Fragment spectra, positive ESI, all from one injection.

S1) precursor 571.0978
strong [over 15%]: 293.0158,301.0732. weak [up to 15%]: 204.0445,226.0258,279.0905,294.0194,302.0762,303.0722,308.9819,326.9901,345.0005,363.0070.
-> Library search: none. Formula candidates: C29H19N2O11+, score 0.09. Eluted at 2.7 min.

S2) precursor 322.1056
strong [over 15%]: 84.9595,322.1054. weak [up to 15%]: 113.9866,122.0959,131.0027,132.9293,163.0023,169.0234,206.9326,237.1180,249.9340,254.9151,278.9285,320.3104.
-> Ion formula C17H17NNaO4+; adduct and structure open. Another ion of the same compound would help confirm this. Eluted at 4.8 min.

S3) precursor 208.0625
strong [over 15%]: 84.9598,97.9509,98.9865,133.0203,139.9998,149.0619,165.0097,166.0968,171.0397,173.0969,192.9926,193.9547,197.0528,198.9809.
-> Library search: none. Formula: undetermined. Neutral losses: C5H8 to 139.9998. Eluted at 4.8 min.

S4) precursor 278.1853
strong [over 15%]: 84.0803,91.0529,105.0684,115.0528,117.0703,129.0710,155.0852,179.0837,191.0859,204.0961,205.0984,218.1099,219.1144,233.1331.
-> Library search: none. Formula: undetermined. Small ions: 117.0703 C9H9+, 84.0803 C5H10N+. Commonly read as 84.0803 (lysine or pipecolate immonium), though other structures fit. Eluted at 6.5 min.

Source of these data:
Instrument: maXis
Preparation in this study: Cultures frozen, freeze-thawed, extracted with methanol, dried and resuspended in 50% methanol with sulfadimethoxine. Thermo UltiMate UPLC, Kinetex polar C18, Bruker maXis HD Q-ToF, positive ESI MS/MS.
Run type: pooled QC
Method: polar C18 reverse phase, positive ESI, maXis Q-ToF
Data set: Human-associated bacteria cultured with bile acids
